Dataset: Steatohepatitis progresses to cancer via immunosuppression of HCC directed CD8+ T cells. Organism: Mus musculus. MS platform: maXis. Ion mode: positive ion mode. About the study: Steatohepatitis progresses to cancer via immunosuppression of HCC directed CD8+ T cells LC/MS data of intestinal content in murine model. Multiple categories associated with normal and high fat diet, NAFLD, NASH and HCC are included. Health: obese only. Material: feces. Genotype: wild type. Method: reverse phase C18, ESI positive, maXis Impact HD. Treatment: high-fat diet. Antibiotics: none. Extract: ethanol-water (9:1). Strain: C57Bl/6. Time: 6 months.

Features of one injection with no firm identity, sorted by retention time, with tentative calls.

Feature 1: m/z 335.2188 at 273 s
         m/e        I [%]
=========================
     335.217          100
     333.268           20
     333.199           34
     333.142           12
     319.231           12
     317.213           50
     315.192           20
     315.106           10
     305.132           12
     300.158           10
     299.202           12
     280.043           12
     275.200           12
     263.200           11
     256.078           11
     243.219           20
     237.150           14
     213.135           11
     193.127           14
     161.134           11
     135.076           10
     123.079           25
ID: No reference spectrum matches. No formula scored well.

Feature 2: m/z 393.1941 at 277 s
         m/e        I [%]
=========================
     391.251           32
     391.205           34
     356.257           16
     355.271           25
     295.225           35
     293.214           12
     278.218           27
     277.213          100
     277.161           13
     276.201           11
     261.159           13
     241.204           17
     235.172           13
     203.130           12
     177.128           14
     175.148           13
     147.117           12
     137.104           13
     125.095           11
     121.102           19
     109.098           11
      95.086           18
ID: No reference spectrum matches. No formula scored well. By mass alone: 147.117 C11H15+, 121.102 C9H13+, 95.086 C7H11+.

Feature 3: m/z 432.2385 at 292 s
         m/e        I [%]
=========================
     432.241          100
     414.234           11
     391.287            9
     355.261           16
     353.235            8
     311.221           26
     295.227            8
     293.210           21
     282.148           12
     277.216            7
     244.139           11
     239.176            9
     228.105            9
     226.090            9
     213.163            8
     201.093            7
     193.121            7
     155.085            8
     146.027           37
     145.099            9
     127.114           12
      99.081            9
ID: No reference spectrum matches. No formula scored well. By mass alone: 155.085 C12H11+.

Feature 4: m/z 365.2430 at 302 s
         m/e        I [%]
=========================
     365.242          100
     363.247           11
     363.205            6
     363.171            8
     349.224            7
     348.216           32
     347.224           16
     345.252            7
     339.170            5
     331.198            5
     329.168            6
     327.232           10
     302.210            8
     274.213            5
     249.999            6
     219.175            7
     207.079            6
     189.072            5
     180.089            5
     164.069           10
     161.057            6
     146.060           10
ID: Ion formula probably C20H33N2O4+.

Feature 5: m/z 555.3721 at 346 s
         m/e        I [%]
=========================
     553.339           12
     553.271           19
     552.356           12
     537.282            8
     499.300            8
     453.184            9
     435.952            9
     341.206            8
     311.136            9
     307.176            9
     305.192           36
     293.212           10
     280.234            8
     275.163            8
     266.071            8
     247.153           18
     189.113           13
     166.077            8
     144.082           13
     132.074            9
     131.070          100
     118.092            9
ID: Ion formula probably C27H55O11+. This ion alone may not settle the call. Confidence 0.57.
Peaks:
  293.212: C18H29O3+
  275.163: C17H23O3+
  247.153: C12H23O5+
  131.070: C6H11O3+

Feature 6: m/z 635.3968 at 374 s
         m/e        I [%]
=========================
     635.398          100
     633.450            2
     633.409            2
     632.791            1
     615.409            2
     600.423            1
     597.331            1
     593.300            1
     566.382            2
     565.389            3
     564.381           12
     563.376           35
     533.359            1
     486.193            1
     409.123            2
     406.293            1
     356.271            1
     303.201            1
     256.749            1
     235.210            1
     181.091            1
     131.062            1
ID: Ion formula probably C30H60NaO12+. This ion alone may not settle the call. Confidence 0.75.

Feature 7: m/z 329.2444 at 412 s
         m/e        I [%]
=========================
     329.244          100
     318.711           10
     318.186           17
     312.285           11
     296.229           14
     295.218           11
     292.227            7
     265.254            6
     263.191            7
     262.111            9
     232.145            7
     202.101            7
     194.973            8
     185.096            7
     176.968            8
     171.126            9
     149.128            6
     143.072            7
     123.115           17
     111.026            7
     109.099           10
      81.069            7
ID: The ion is C20H34NaO2+. This ion alone may not settle the call.

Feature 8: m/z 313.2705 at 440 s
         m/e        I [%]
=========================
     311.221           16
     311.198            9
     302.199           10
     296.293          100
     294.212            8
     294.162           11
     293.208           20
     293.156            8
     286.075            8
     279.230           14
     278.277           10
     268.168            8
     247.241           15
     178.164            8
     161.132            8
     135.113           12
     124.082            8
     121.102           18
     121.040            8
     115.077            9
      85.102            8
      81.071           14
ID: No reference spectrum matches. No formula scored well.

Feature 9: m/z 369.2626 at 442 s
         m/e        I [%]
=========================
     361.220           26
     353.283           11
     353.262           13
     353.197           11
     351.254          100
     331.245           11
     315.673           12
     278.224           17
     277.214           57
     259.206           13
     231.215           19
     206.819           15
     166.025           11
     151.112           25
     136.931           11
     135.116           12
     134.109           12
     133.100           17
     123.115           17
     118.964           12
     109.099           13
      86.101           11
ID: C21H37O5+; most likely C21H36O5 as [M+H]+. No structure assigned.

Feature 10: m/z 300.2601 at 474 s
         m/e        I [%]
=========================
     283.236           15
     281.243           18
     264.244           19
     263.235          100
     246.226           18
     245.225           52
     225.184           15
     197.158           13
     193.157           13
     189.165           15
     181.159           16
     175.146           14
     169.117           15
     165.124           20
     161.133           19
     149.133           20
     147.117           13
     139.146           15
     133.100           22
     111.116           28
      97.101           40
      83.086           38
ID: Ion formula probably C18H35O3+. What was isolated is the M+1 isotope of that ion. Confidence 0.82.

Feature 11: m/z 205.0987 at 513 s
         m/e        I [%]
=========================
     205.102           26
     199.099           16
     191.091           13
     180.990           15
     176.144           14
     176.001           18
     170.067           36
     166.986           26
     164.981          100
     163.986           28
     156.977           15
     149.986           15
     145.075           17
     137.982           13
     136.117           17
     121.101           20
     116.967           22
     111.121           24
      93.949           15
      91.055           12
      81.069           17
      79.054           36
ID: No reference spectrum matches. No formula scored well. By mass alone: 121.101 C9H13+, 81.069 C6H9+, 79.054 C6H7+.

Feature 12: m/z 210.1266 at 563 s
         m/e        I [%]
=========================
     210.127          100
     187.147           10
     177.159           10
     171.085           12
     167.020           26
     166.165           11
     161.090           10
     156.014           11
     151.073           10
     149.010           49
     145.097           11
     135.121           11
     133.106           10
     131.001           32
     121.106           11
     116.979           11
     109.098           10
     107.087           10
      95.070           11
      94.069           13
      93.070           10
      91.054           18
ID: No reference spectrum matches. No formula scored well. By mass alone: 93.070 C7H9+, 91.054 C7H7+. Often a marker: 91.054 (benzyl or tropylium); isomers are possible.

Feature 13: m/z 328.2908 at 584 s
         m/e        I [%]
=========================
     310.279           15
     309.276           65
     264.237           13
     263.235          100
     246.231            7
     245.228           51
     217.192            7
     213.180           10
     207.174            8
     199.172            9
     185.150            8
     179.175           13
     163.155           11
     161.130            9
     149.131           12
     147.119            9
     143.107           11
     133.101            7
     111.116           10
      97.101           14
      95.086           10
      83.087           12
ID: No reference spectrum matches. No formula scored well. By mass alone: 111.116 C8H15+, 97.101 C7H13+.

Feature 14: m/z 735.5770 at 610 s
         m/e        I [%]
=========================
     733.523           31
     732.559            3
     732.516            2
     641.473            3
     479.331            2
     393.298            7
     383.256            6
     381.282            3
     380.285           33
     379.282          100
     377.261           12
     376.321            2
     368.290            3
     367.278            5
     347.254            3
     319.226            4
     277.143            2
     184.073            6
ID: Ion formula probably C42H80NaO8+. Confidence 0.86.
Peaks:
  319.226: C20H31O3+

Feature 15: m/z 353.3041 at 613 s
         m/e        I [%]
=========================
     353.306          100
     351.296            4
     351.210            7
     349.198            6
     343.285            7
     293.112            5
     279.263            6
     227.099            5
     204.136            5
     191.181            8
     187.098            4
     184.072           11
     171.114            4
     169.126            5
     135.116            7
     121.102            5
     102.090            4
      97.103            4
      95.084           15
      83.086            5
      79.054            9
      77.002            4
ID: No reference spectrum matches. No formula scored well. By mass alone: 135.116 C10H15+, 83.086 C6H11+, 79.054 C6H7+.

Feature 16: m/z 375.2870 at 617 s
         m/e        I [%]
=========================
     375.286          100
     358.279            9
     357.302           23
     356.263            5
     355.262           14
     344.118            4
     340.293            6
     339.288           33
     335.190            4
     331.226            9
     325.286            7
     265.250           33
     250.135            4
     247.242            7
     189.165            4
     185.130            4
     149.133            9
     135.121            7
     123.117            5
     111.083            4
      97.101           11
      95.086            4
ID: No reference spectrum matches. No formula scored well. By mass alone: 123.117 C9H15+, 97.101 C7H13+, 95.086 C7H11+.

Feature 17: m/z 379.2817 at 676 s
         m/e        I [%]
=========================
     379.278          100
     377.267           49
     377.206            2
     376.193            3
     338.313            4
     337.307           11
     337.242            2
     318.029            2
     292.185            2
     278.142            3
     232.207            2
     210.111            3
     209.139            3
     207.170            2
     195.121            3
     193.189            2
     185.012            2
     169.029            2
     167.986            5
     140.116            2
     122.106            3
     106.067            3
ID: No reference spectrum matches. Tentative formulas, best first: C23H39O4+ (22% of fragment height).

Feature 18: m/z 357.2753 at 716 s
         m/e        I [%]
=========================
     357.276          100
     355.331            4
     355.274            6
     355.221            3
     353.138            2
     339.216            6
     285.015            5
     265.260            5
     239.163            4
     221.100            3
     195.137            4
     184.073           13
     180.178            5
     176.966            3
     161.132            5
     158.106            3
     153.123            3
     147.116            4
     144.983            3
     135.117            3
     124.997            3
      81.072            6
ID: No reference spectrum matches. No formula scored well. By mass alone: 161.132 C12H17+, 147.116 C11H15+, 135.117 C10H15+.

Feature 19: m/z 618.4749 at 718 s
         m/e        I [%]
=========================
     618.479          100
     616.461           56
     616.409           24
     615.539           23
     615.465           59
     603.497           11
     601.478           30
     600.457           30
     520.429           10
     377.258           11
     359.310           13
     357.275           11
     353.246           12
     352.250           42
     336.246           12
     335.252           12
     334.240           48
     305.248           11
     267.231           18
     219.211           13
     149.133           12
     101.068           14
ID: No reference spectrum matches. No formula scored well. By mass alone: 149.133 C11H17+.

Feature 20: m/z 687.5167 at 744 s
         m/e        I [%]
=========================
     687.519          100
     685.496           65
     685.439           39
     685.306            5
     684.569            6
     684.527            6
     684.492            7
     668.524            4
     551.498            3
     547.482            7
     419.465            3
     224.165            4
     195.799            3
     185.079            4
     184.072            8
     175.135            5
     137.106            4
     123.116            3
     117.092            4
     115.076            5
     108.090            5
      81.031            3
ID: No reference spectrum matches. No formula scored well. By mass alone: 123.116 C9H15+, 115.076 C6H11O2+.

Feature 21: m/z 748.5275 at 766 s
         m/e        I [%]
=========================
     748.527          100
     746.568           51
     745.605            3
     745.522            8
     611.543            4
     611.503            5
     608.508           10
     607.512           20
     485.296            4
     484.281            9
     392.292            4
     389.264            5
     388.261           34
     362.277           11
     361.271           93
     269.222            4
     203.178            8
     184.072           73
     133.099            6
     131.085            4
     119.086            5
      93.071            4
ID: Ion formula probably C43H75NO7P+. Class: Glycerophospholipids. Confidence 0.86.
Peaks:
  748.527: C43H75NO7P+ (precursor)
  611.503: C40H67O4+
  484.281: C25H43NO6P+
  361.271: C23H37O3+
  203.178: C15H23+
  184.072: C5H15NO4P+
  131.085: C10H11+
  119.086: C9H11+

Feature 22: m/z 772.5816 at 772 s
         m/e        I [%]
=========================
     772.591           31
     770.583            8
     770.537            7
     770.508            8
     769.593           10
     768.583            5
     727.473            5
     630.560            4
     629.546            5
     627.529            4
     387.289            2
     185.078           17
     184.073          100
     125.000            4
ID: Ion formula probably C43H83NO8P+. A better scan would help confirm this. Confidence 0.68.
Peaks:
  772.591: C43H83NO8P+ (precursor)
  630.560: C37H77NO4P+
  629.546: C41H73O4+
  184.073: C5H15NO4P+
  125.000: C2H6O4P+
